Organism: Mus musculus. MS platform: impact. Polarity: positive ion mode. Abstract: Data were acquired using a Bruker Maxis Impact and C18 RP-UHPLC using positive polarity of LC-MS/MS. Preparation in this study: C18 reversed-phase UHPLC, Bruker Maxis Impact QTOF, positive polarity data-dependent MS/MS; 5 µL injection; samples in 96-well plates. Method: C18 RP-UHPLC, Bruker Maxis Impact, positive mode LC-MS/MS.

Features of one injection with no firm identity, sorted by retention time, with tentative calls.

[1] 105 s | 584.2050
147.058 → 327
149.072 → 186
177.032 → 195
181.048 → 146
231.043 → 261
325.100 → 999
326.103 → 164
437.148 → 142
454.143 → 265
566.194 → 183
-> Ion formula probably C21H38N5O10S2+.
Peaks: 147.058 = C5H11N2OS+; 566.194 = C21H36N5O9S2+ (H2O lost)

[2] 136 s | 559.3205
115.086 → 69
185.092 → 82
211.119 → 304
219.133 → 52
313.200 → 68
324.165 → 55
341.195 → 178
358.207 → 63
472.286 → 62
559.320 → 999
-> Likely formula C23H42N8O8 ([M+H]+, ion C23H43N8O8+).
Peaks: 115.086 = C5H11N2O+; 185.092 = C8H13N2O3+; 472.286 = C20H38N7O6+ (C3H5NO2 lost); 559.320 = C23H43N8O8+ (precursor)

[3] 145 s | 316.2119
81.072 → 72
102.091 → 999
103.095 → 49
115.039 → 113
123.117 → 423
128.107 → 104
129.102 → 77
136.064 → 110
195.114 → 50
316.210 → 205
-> Likely formula C16H29NO5 ([M+H]+, ion C16H30NO5+). Likely class: Fatty Acyls.
Peaks: 102.091 = C5H12NO+; 115.039 = C5H7O3+; 123.117 = C9H15+; 128.107 = C7H14NO+; 316.210 = C16H30NO5+ (precursor)
Possible structures for C16H29NO5 [M+H]+ (probability): COC(=O)CCC(=O)OCCN1C(C)(C)CC(O)CC1(C)C, p=0.11; CC1(C)CC(OC(=O)CCCC(=O)O)CC(C)(C)N1CCO (in silico), p=0.03; COC(=O)CCC(=O)OC1CC(C)(C)N(CCO)C(C)(C)C1 (in silico), p=0.03; not listed, p=0.83

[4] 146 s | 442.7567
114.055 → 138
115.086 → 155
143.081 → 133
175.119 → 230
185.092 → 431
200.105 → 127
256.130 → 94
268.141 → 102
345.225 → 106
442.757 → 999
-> Small ions: 115.086 C5H11N2O+, 114.055 C5H8NO2+.

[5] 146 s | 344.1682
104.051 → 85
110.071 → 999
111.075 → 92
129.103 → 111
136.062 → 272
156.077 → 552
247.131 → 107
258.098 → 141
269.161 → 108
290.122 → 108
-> Unknown.

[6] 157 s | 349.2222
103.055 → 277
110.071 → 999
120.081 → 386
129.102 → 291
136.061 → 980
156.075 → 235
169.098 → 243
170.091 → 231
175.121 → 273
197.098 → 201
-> Small ions: 120.081 C8H10N+, 103.055 C8H7+.

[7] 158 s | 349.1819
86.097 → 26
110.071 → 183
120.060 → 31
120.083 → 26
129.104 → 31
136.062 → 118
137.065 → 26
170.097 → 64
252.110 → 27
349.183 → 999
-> Small ions: 170.097 C12H12N+, 86.097 C5H12N+.

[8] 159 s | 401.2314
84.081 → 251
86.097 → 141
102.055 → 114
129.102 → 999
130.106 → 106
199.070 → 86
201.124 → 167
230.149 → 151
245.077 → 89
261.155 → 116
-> Small ions: 102.055 C4H8NO2+, 86.097 C5H12N+, 84.081 C5H10N+.

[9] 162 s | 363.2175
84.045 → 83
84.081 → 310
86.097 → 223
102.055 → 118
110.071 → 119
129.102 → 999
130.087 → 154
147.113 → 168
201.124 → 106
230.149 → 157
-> Small ions: 102.055 C4H8NO2+, 86.097 C5H12N+, 84.081 C5H10N+, 84.045 C4H6NO+.

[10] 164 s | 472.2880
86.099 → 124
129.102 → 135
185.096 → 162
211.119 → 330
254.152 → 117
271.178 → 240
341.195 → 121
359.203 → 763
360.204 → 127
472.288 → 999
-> Unknown.

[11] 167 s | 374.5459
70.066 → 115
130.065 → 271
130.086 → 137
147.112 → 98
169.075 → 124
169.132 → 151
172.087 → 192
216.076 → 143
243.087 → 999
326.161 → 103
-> Small ions: 130.065 C9H8N+, 70.066 C4H8N+.

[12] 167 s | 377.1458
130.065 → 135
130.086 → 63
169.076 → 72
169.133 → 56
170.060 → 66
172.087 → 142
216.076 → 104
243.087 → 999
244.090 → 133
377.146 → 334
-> Likely Riboflavin, Cc1cc2nc3c(=O)[nH]c(=O)nc-3n(CC(O)C(O)C(O)CO)c2cc1C (C17H20N4O6, [M+H]+). Likely class: Pteridines and derivatives.
Peaks: 130.065 = C9H8N+; 130.086 = C6H12NO2+; 169.076 = C11H9N2+; 169.133 = C9H17N2O+; 170.060 = C11H8NO+; 172.087 = C10H10N3+; 216.076 = C11H10N3O2+; 377.146 = C17H21N4O6+ (precursor)
Possible structures for C17H20N4O6 [M+H]+ (probability): Riboflavin, Cc1cc2nc3c(=O)[nH]c(=O)nc-3n(CC(O)C(O)C(O)CO)c2cc1C, p=0.89; not listed, p=0.11

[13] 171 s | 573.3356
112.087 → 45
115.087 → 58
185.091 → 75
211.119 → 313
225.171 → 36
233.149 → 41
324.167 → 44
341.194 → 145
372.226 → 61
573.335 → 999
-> Likely formula C24H44N8O8 ([M+H]+, ion C24H45N8O8+).
Peaks: 112.087 = C5H10N3+; 115.087 = C5H11N2O+; 185.091 = C8H13N2O3+; 225.171 = C11H21N4O+; 573.335 = C24H45N8O8+ (precursor)

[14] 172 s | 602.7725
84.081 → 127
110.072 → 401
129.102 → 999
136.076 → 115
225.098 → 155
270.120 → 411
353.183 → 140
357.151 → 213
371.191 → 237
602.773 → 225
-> Small ions: 84.081 C5H10N+.

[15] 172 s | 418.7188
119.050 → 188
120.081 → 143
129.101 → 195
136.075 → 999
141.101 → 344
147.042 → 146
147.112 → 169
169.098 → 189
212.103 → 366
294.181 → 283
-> Small ions: 120.081 C8H10N+.

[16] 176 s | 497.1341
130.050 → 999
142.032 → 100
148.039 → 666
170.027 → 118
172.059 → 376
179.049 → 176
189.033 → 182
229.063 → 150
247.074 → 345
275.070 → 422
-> Likely formula C20H24N4O9S ([M+H]+, ion C20H25N4O9S+). Likely class: Carboxylic acids and derivatives.
Peaks: 130.050 = C5H8NO3+; 142.032 = C6H8NOS+; 148.039 = C8H6NO2+; 170.027 = C7H8NO2S+; 172.059 = C7H10NO4+
Possible structures for C20H24N4O9S [M+H]+ (probability): CC(=O)NC(CCC(=O)NC(CSC(=O)c1ccccc1NC=O)C(=O)NCC(=O)O)C(=O)O (in silico), p=0.10; not listed, p=0.90

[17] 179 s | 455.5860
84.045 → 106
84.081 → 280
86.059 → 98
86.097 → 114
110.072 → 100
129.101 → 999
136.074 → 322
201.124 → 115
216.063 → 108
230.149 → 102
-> Small ions: 86.097 C5H12N+, 86.059 C4H8NO+, 84.081 C5H10N+, 84.045 C4H6NO+.

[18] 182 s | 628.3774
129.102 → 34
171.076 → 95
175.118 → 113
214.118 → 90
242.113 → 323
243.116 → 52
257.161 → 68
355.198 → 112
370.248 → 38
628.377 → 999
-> Likely formula C27H49N9O8 ([M+H]+, ion C27H50N9O8+).
Peaks: 129.102 = C6H13N2O+; 171.076 = C7H11N2O3+; 175.118 = C6H15N4O2+; 214.118 = C9H16N3O3+; 257.161 = C11H21N4O3+; 355.198 = C16H27N4O5+; 628.377 = C27H50N9O8+ (precursor)

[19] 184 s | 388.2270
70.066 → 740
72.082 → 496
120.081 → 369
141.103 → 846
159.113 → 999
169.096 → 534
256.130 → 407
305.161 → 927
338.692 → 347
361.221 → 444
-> Small ions: 120.081 C8H10N+, 72.082 C4H10N+, 70.066 C4H8N+.

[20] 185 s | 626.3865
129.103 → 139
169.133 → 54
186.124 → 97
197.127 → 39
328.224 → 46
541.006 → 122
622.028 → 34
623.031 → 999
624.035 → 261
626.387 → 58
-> Likely formula C29H51N7O8 ([M+H]+, ion C29H52N7O8+). Much of the strong signal is not assigned to this ion.

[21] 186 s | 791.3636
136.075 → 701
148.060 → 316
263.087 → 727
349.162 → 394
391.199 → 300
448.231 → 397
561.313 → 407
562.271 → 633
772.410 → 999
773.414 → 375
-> No confident match or formula.

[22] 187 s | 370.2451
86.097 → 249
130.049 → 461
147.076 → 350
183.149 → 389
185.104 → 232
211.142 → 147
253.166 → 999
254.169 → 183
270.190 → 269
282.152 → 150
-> Small ions: 86.097 C5H12N+.

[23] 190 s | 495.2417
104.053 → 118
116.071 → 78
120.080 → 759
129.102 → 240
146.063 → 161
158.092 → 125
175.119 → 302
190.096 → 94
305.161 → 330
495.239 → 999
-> Likely formula C22H34N6O5S ([M+H]+, ion C22H35N6O5S+).
Peaks: 104.053 = C4H10NS+; 116.071 = C5H10NO2+; 120.080 = C8H10N+; 129.102 = C6H13N2O+; 146.063 = C6H12NOS+; 158.092 = C6H12N3O2+; 175.119 = C6H15N4O2+; 305.161 = C15H21N4O3+; 495.239 = C22H35N6O5S+ (precursor)
Possible structures for C22H34N6O5S [M+H]+ (probability): CSCCC(NC(C)=O)C(=O)NC(Cc1ccccc1)C(=O)NC(CCCNC(=N)N)C(=O)O (in silico), p=0.12; not listed, p=0.88

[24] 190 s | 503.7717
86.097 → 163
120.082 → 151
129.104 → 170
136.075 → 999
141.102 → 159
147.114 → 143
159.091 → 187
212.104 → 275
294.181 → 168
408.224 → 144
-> Small ions: 129.104 C6H13N2O+, 120.082 C8H10N+, 86.097 C5H12N+.

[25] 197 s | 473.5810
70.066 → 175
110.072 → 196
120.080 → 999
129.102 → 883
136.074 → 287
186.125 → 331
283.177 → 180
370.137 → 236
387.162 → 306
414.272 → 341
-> Small ions: 70.066 C4H8N+.

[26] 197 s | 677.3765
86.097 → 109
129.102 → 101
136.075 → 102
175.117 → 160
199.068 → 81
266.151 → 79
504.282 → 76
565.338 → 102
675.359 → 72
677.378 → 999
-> Small ions: 86.097 C5H12N+.

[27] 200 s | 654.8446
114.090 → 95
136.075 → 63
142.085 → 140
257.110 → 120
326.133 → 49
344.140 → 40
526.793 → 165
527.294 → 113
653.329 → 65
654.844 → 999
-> Unknown.

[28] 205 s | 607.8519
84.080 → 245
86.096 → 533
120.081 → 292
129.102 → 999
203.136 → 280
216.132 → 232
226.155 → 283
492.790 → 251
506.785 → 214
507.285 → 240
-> Small ions: 120.081 C8H10N+, 86.096 C5H12N+, 84.080 C5H10N+.

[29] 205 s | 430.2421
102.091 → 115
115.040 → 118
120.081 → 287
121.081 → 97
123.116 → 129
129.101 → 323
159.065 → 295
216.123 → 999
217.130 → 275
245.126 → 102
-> Likely COC(=O)CCC(=O)OCCN1C(C)(C)CC(OC(=O)CCC(=O)OC)CC1(C)C (C21H35NO8, [M+H]+). This scan alone may not settle the call.
Peaks: 102.091 = C5H12NO+; 115.040 = C5H7O3+ (piece *C(=O)CCC(=O)OC); 120.081 = C8H10N+; 123.116 = C9H15+; 159.065 = C7H11O4+ (piece *CCOC(=O)CCC(=O)OC); 216.123 = C10H18NO4+
Possible structures for C21H35NO8 [M+H]+ (probability): COC(=O)CCC(=O)OCCN1C(C)(C)CC(OC(=O)CCC(=O)OC)CC1(C)C, p=0.73; not listed, p=0.27

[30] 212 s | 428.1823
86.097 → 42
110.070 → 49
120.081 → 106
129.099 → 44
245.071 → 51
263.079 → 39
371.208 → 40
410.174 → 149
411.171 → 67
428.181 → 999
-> Mass differences fit H2O to 410.174. Small ions: 120.081 C8H10N+, 86.097 C5H12N+.

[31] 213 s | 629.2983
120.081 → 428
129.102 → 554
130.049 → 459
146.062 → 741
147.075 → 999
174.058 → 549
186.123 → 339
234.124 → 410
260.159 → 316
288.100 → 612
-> Small ions: 147.075 C5H11N2O3+, 120.081 C8H10N+.

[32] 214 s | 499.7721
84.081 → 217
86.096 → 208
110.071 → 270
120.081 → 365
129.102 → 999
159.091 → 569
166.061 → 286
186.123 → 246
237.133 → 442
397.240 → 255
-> Small ions: 120.081 C8H10N+, 86.096 C5H12N+, 84.081 C5H10N+.

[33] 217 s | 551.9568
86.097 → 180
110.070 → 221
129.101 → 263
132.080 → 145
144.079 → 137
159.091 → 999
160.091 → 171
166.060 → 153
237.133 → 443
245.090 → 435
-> Small ions: 86.097 C5H12N+.

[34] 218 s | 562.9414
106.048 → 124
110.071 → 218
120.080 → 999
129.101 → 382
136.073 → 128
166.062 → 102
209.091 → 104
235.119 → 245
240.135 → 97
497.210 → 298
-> No confident match or formula.
